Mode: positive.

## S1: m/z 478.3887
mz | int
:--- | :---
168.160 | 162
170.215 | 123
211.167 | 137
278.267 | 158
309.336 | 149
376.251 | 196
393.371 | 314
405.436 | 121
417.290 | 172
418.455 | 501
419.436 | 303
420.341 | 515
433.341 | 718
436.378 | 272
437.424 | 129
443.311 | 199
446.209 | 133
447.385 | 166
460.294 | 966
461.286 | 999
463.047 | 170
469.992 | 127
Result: Ion formula probably C29H52NO4+. Much of the strong signal is not assigned to this ion. RT 84.6 min.

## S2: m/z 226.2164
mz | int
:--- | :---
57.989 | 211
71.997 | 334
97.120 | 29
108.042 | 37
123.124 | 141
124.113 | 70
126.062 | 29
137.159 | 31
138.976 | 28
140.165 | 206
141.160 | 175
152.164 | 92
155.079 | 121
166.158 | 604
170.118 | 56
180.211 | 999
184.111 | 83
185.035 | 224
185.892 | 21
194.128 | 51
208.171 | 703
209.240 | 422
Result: Ion formula probably C14H28NO+. This ion alone may not settle the call. Much of the strong signal is not assigned to this ion. RT 84.6 min.

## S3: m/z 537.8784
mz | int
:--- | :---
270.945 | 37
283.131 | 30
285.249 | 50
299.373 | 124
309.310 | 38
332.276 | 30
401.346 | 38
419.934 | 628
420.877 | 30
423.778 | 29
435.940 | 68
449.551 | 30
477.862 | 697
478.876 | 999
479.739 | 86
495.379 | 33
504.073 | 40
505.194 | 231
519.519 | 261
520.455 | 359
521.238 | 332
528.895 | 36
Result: Reads as inorganic or metal-containing ion. A better scan would help confirm this. RT 84.9 min.

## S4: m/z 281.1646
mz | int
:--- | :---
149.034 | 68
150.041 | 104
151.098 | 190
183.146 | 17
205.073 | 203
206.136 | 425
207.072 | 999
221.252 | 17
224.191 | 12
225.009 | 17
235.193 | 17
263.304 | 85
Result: Ion formula probably C18H21N2O+. A better scan would help confirm this. Much of the strong signal is not assigned to this ion. RT 85.0 min.

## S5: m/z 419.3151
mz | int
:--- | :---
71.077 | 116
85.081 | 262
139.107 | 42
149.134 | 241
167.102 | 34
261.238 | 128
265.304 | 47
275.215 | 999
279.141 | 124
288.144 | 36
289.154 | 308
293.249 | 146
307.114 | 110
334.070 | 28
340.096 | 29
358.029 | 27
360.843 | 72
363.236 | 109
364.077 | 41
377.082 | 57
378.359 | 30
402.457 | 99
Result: Ion formula probably C26H43O4+. A better scan would help confirm this. Much of the strong signal is not assigned to this ion. RT 85.0 min.

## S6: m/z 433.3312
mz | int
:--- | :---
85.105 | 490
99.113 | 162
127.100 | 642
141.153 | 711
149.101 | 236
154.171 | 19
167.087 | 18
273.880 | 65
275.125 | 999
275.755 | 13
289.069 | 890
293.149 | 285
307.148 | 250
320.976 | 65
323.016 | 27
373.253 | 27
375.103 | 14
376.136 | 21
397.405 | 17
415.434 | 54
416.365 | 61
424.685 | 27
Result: Ion formula probably C27H45O4+. A better scan would help confirm this. Much of the strong signal is not assigned to this ion. RT 85.1 min.

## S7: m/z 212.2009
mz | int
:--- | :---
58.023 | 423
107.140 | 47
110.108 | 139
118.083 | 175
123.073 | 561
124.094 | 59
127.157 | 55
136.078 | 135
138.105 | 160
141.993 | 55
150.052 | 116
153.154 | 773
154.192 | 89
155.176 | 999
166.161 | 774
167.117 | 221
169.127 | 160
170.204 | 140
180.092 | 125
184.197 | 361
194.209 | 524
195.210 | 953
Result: Ion formula probably C13H26NO+. A better scan would help confirm this. Much of the strong signal is not assigned to this ion. RT 85.1 min.

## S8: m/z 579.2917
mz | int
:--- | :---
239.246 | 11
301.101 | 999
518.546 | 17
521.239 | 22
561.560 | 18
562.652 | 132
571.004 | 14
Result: Likely formula C32H44O8 ([M+Na]+, ion C32H44NaO8+). RT 85.2 min.
Annotated peaks: m/z 301.101 C24H13+

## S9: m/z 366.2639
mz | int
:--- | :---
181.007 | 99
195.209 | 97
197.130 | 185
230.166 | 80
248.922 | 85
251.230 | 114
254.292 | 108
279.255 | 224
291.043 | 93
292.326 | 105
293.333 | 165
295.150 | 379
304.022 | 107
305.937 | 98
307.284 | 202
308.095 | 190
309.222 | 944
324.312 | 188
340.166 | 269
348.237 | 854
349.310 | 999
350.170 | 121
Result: Ion formula probably C21H36NO4+. A better scan would help confirm this. Much of the strong signal is not assigned to this ion. RT 85.2 min.

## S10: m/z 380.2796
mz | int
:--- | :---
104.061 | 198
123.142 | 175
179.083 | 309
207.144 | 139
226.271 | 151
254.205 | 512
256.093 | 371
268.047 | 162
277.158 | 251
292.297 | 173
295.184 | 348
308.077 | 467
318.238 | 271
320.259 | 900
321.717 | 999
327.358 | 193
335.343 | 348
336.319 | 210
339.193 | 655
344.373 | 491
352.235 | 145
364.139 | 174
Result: Ion formula probably C22H38NO4+. Much of the strong signal is not assigned to this ion. RT 85.3 min.

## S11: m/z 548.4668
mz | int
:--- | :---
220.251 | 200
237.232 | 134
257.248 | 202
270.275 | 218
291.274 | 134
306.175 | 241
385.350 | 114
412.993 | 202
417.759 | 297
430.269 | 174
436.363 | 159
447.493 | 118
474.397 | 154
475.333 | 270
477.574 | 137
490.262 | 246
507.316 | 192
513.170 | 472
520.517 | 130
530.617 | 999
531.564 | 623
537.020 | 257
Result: Ion formula probably C34H62NO4+. A better scan would help confirm this. Much of the strong signal is not assigned to this ion. RT 85.5 min.

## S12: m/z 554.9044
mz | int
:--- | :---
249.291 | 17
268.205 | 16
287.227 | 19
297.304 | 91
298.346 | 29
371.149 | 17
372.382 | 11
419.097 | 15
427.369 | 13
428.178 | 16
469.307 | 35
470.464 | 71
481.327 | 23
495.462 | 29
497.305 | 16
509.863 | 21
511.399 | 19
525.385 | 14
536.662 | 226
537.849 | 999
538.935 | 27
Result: Reads as inorganic or metal-containing ion. A better scan would help confirm this. RT 85.5 min.

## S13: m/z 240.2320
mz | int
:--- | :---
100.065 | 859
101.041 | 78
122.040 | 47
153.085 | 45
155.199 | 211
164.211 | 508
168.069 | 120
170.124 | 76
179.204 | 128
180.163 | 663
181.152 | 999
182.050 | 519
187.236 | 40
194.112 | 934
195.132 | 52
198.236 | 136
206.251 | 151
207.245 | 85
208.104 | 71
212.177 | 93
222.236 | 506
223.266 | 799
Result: Ion formula probably C15H30NO+. A better scan would help confirm this. Much of the strong signal is not assigned to this ion. RT 85.6 min.

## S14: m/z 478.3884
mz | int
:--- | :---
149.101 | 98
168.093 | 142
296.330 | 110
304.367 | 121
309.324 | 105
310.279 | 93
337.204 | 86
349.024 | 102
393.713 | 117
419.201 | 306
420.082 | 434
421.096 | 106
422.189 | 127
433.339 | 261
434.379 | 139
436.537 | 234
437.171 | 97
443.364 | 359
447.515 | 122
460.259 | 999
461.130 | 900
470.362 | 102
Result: Ion formula probably C29H52NO4+. A better scan would help confirm this. Much of the strong signal is not assigned to this ion. RT 85.7 min.

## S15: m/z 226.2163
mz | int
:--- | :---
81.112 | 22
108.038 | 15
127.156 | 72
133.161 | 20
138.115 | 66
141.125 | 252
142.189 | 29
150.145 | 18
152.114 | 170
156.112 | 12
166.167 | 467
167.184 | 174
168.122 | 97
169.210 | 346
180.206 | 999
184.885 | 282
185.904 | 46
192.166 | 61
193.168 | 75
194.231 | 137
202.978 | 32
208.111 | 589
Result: Ion formula probably C14H28NO+. A better scan would help confirm this. Much of the strong signal is not assigned to this ion. RT 85.7 min.

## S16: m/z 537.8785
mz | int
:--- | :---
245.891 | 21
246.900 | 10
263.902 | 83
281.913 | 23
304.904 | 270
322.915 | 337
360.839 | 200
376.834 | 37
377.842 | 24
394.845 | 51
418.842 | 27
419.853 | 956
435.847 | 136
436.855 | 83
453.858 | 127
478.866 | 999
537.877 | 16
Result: Reads as inorganic or metal-containing ion. RT 86.0 min.

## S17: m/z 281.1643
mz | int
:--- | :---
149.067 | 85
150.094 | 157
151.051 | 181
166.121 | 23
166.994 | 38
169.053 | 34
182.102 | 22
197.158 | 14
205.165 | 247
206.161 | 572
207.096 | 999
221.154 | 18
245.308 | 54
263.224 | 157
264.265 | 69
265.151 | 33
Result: Ion formula probably C18H21N2O+. A better scan would help confirm this. Much of the strong signal is not assigned to this ion. RT 86.0 min.

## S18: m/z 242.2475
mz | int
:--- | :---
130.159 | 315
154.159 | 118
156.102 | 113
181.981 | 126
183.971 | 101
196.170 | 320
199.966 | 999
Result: Ion formula probably C15H32NO+. A better scan would help confirm this. RT 86.1 min.

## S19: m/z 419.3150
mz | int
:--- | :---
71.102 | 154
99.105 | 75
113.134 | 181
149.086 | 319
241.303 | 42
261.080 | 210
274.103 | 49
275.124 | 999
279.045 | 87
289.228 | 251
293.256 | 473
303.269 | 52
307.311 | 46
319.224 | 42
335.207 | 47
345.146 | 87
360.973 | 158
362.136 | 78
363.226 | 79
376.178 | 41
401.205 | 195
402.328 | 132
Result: Ion formula probably C26H43O4+. A better scan would help confirm this. Much of the strong signal is not assigned to this ion. RT 86.1 min.

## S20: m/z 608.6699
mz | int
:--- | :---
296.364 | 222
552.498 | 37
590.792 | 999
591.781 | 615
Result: Reads as inorganic or metal-containing ion. A better scan would help confirm this. RT 86.2 min.

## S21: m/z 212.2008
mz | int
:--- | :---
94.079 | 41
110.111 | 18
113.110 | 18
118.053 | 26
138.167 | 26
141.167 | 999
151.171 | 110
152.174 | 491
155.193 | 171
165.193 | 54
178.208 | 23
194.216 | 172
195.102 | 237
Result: Ion formula probably C13H26NO+. Much of the strong signal is not assigned to this ion. RT 86.2 min.

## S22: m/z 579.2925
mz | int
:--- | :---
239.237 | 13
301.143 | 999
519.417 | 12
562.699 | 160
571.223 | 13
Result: Ion formula probably C32H44NaO8+. RT 86.2 min.
Annotated peaks: m/z 301.143 C18H21O4+

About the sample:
Species: Homo sapiens
MS platform: LTQ Orbitrap Velos
Study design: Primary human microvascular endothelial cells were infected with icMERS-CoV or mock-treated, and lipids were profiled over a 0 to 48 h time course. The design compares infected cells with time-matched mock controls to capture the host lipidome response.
Preparation in this study: MPLEx chloroform/methanol extraction, lipid (organic) phase analysed by LC-MS/MS on LTQ Orbitrap Velos, HSS T3 column, positive mode.
Sample metadata: time: 24 h; method: lipidomics, positive mode, HSS T3 column, LTQ Orbitrap Velos; treatment: mock infection; extract: MPLEx chloroform phase (lipids); material: primary human microvascular endothelial cells
Dataset: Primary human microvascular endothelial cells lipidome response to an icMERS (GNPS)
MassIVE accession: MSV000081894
